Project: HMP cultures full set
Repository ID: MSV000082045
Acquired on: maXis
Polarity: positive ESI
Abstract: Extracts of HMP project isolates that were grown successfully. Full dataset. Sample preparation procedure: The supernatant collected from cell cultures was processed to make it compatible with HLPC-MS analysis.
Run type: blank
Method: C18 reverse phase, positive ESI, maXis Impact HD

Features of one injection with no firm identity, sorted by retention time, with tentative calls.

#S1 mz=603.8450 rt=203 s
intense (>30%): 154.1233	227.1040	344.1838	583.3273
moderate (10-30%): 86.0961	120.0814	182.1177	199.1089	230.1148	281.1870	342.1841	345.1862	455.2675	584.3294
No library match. No formula scored well. Low-mass fragments fit 86.0961 C5H12N+.

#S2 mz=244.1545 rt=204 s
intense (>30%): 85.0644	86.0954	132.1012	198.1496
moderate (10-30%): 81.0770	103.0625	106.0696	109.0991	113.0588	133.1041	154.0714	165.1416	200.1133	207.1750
Composition C12H22NO4+; not identified further.

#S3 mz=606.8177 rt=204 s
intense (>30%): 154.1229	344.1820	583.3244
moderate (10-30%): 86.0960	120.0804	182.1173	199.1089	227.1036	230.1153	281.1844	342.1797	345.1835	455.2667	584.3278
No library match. No formula scored well. Low-mass fragments fit 154.1229 C9H16NO+, 120.0804 C8H10N+, 86.0960 C5H12N+.

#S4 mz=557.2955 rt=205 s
intense (>30%): 295.1642 [C15H23N2O4+]	360.1921
moderate (10-30%): 263.1377 [C14H19N2O3+]	296.1700	361.1963
faint (<10%): 120.0812 [C8H10N+]	126.0571	196.1350	229.1542 [C11H21N2O3+]	264.1461	389.1861	389.6873	392.2165 [C20H30N3O5+ (loss of C9H11NO2)]	555.7545
C29H41N4O7+; most likely C29H40N4O7 as [M+H]+. No structure assigned.

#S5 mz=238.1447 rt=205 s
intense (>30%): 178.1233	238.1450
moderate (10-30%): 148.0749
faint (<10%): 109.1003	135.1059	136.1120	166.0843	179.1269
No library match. No formula scored well. Precursor loses C2H4O2 to 178.1233. Low-mass fragments fit 136.1120 C9H14N+.

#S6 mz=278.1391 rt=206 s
intense (>30%): 120.0805 [C8H10N+ (loss of C7H10O4)]
moderate (10-30%): 85.0640 [C5H9O+ (loss of C10H11NO3)]	166.0873
faint (<10%): 91.0531	121.1051	133.0337	151.0630	166.1126	232.1331 [C14H18NO2+ (loss of CH2O2)]	233.1473	234.1405	238.0859	276.2791
C15H20NO4+; most likely C15H19NO4 as [M+H]+. No structure assigned. This scan alone may not settle the call.

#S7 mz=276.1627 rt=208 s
intense (>30%): 150.0583 [C5H12NO2S+ (loss of C8H14O)]
moderate (10-30%): 104.0517 [C4H10NS+ (loss of C9H16O3)]	127.1115 [C8H15O+ (loss of C5H11NO2S)]	228.1606
faint (<10%): 79.0536	81.0698 [C6H9+ (loss of C7H17NO3S)]	102.0552 [C4H8NO2+ (loss of C9H18OS)]	120.0642 [C4H10NO3+ (loss of C9H16S)]	133.0328	151.0601	152.0473	166.1178	228.1392	274.2745
[M+H]+ of C13H25NO3S; probably Met-C8:0, CCCCCCCC(=O)NC(CCSC)C(=O)O or a near isomer. This scan alone may not settle the call.
Ranked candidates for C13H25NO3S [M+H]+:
- Met-C8:0, CCCCCCCC(=O)NC(CCSC)C(=O)O, p=0.35
- not listed, p=0.65

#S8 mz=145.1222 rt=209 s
intense (>30%): 89.0597	103.0762	145.1222 [precursor]
faint (<10%): 75.0414	83.0469	83.0850 [C6H11+ (loss of C2H6O2)]	97.0655	97.0999 [C7H13+ (loss of CH4O2)]	101.0585 [C5H9O2+ (loss of C3H8)]	104.0765	105.0135	109.0973	117.0907	125.0959
C8H17O2+; most likely C8H16O2 as [M+H]+. No structure assigned. Class: Fatty Acyls. This scan alone may not settle the call.
Ranked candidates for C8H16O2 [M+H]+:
- octanoate, CCCCCCCC(=O)O, p=0.41
- 6-Methylheptanoic acid, CC(C)CCCCC(=O)O, p=0.08
- Methyl heptanoate, CCCCCCC(=O)OC, p=0.05
- 2-Methylheptanoic acid, CCCCCC(C)C(=O)O, p=0.04
- 5-Methylheptanoic acid, CCC(C)CCCC(=O)O, p=0.04
- not listed, p=0.38

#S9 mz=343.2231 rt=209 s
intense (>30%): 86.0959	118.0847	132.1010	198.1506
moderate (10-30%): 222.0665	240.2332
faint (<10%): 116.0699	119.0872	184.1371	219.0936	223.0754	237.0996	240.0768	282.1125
Composition C17H31N2O5+; not identified further. This scan alone may not settle the call.

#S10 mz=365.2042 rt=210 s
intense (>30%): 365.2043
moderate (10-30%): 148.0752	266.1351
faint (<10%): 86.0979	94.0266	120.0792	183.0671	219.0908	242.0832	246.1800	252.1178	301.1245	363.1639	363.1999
Tentative composition C17H30N2NaO5+. Another ion of the same compound would help confirm this.

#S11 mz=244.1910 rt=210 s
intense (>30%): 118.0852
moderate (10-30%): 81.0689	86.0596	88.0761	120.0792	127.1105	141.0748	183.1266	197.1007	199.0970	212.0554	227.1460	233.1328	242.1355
C13H26NO3+; most likely C13H25NO3 as [M+H]+. No structure assigned.

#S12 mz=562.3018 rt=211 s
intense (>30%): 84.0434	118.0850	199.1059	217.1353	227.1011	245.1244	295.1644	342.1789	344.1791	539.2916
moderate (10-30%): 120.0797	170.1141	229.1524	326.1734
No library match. No formula scored well. Low-mass fragments fit 120.0797 C8H10N+, 84.0434 C4H6NO+.

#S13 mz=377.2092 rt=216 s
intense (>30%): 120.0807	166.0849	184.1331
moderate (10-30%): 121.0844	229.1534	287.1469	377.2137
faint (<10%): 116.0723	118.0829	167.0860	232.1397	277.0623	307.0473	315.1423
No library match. No formula scored well. Low-mass fragments fit 120.0807 C8H10N+.

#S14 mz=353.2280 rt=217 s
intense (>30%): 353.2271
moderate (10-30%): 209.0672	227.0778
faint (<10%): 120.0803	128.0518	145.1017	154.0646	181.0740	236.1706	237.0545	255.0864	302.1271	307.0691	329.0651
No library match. No formula scored well. Low-mass fragments fit 120.0803 C8H10N+.

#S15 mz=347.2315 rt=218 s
intense (>30%): 200.1634 [C11H22NO2+ (loss of C9H9NO)]
moderate (10-30%): 120.0779	154.1569
faint (<10%): 83.0881	86.0954 [C5H12N+]	133.9258	188.1422 [C13H18N+ (loss of C7H13NO3)]	200.1338	201.1726	232.1178	271.1476	282.0879	294.0311	317.1565
Tentative composition C20H31N2O3+. This scan alone may not settle the call.

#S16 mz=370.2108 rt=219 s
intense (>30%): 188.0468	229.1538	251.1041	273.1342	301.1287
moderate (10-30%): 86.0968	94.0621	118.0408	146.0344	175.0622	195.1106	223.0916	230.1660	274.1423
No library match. No formula scored well. Low-mass fragments fit 86.0968 C5H12N+.

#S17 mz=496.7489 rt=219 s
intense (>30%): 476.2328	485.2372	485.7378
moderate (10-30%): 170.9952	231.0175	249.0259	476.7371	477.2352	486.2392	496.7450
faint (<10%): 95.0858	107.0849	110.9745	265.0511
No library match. No formula scored well. Low-mass fragments fit 107.0849 C8H11+, 95.0858 C7H11+.

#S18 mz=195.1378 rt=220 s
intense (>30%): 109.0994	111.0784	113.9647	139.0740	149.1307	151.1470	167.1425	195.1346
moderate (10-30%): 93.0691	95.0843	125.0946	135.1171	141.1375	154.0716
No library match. No formula scored well. Precursor loses CO to 167.1425, CO2 to 151.1470, C4H8 to 139.0740, C2H4O2 to 135.1171. Low-mass fragments fit 167.1425 C11H19O+, 151.1470 C11H19+, 135.1171 C10H15+, 93.0691 C7H9+.

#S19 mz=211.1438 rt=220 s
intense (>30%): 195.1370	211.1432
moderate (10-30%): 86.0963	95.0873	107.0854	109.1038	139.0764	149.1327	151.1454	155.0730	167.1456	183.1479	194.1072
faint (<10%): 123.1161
Tentative composition C11H19N2O2+.

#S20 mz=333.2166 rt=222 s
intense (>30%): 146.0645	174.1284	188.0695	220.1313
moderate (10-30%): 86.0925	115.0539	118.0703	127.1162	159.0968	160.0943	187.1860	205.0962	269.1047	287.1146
Tentative composition C19H29N2O3+. This scan alone may not settle the call.

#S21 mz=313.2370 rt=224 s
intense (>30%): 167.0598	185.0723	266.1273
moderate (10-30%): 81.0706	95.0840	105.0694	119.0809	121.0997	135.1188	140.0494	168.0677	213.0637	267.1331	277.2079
Tentative composition C18H33O4+. The call may need more than this one scan. Much of the strong signal is not assigned to this ion.

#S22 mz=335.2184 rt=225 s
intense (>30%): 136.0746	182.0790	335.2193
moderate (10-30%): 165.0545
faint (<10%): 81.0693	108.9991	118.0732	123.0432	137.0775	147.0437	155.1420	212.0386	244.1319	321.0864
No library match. No formula scored well. Low-mass fragments fit 81.0693 C6H9+.

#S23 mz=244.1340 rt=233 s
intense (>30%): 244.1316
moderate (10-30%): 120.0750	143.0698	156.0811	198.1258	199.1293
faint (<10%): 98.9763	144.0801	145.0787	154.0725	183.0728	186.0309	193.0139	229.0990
Tentative composition C15H18NO2+. This scan alone may not settle the call.

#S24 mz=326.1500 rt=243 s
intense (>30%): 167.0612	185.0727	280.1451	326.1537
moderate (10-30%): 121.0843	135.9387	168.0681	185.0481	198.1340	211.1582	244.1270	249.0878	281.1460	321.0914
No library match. No formula scored well. Precursor loses CH2O2 to 280.1451.

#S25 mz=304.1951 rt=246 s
intense (>30%): 104.0534 [C4H10NS+]	150.0583 [C5H12NO2S+ (loss of C10H18O)]
moderate (10-30%): 133.0325	155.1433 [C10H19O+ (loss of C5H11NO2S)]	256.1905 [C14H26NO3+ (loss of CH4S)]
faint (<10%): 85.1018 [C6H13+]	137.0755	137.1324 [C10H17+ (loss of C5H13NO3S)]	151.0013	151.0576 [C9H11S+ (loss of C6H19NO3)]	180.1666	207.1227	258.1951	283.0667
Tentatively 2-(decanoylamino)-4-methylsulfanylbutanoic acid, CCCCCCCCCC(=O)NC(CCSC)C(=O)O or a related isomer (C15H29NO3S, [M+H]+). Class: Carboxylic acids and derivatives. This scan alone may not settle the call.
Ranked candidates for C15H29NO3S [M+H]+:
- 2-(decanoylamino)-4-methylsulfanylbutanoic acid, CCCCCCCCCC(=O)NC(CCSC)C(=O)O, p=0.29
- not listed, p=0.71

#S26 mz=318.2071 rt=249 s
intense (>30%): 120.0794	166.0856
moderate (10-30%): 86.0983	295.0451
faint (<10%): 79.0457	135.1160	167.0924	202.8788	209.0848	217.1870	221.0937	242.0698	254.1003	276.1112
Tentative composition C19H28NO3+.

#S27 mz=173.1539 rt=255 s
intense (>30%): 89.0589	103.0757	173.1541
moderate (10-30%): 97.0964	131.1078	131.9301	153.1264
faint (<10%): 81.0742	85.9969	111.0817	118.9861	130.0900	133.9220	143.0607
C10H21O2+; most likely C10H20O2 as [M+H]+. No structure assigned.

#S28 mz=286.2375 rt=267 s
intense (>30%): 86.0961 [C5H12N+]	132.1016 [C6H14NO2+ (loss of C10H18O)]
moderate (10-30%): 155.1423 [C10H19O+ (loss of C6H13NO2)]
faint (<10%): 81.0704 [C6H9+]	85.1000 [C6H13+]	95.0851	240.2305 [C15H30NO+ (loss of CH2O2)]
Tentatively 2-(decanoylamino)hexanoic acid, CCCCCCCCCC(=O)NC(CCCC)C(=O)O or a related isomer (C16H31NO3, [M+H]+).
Ranked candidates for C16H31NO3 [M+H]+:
- Leu-C10:0, CCCCCCCCCC(=O)NC(CC(C)C)C(=O)O, p=0.30
- 2-(decanoylamino)hexanoic acid, CCCCCCCCCC(=O)NC(CCCC)C(=O)O, p=0.04
- 2-(decanoylamino)-3-methylpentanoic acid, CCCCCCCCCC(=O)NC(C(=O)O)C(C)CC (in silico), p=0.03
- not listed, p=0.63

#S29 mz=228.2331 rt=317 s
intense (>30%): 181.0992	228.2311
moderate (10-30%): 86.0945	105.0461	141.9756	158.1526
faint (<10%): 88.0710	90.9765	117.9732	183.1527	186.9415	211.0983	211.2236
Tentative composition C14H30NO+. This scan alone may not settle the call.
